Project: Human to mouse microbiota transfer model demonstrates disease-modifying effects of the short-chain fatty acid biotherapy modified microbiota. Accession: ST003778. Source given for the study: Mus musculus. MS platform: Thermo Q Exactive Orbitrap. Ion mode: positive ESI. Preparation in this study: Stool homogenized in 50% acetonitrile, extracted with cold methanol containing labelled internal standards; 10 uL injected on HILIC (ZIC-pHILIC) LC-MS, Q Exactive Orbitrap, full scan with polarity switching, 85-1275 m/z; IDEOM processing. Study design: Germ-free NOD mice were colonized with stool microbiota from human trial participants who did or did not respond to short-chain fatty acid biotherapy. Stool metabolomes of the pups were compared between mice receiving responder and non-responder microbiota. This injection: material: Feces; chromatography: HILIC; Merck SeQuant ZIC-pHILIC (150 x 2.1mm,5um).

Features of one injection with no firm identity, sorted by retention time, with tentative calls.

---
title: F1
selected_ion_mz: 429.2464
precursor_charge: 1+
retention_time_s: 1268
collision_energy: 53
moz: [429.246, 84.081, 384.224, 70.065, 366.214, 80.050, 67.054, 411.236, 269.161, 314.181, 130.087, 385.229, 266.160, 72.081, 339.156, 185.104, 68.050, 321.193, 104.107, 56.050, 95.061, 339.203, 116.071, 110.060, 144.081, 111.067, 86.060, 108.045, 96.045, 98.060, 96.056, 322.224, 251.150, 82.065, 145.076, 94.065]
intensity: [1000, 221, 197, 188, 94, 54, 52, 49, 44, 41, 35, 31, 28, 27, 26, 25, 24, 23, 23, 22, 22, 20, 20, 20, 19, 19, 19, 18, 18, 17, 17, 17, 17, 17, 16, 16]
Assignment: Mass differences fit H2O to 411.236, CH3NO to 384.224. Tentatively Glucosepane, NC(CCCCN1CC(O)C(O)CC2NC(=NCCCC(N)C(=O)O)N=C21)C(=O)O (C18H32N6O6, [M+H]+).
Possible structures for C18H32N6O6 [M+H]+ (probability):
  Glucosepane, NC(CCCCN1CC(O)C(O)CC2NC(=NCCCC(N)C(=O)O)N=C21)C(=O)O 55%
  not listed 45%

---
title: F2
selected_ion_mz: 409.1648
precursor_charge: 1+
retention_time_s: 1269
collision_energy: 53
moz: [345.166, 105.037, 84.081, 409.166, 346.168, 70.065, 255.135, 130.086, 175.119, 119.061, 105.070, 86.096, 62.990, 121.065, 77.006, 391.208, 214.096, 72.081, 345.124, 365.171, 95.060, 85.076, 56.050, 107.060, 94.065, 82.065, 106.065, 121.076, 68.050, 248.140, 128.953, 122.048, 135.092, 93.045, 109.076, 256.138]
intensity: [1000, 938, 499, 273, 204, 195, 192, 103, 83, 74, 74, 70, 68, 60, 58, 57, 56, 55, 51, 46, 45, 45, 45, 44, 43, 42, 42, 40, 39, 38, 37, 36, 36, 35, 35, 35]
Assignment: Formula candidates: C16H29N2O8S+, score 0.78. Top candidate: [M+H]+ of C16H28N2O8S. Assuming C16H29N2O8S+: assigned ions: 345.166 C15H25N2O7+, 255.135 C12H19N2O4+, 130.086 C6H12NO2+, 105.037 C4H9OS+, 84.081 C5H10N+, 70.065 C4H8N+. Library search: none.

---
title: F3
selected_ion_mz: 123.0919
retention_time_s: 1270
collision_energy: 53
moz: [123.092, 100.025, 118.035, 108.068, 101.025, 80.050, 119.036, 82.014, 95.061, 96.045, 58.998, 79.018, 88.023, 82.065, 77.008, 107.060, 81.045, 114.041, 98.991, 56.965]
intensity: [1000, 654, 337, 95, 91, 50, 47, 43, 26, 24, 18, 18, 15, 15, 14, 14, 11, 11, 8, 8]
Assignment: Ion formula C7H11N2+; adduct and structure open. May be an in-source fragment. The spectrum may be mixed.
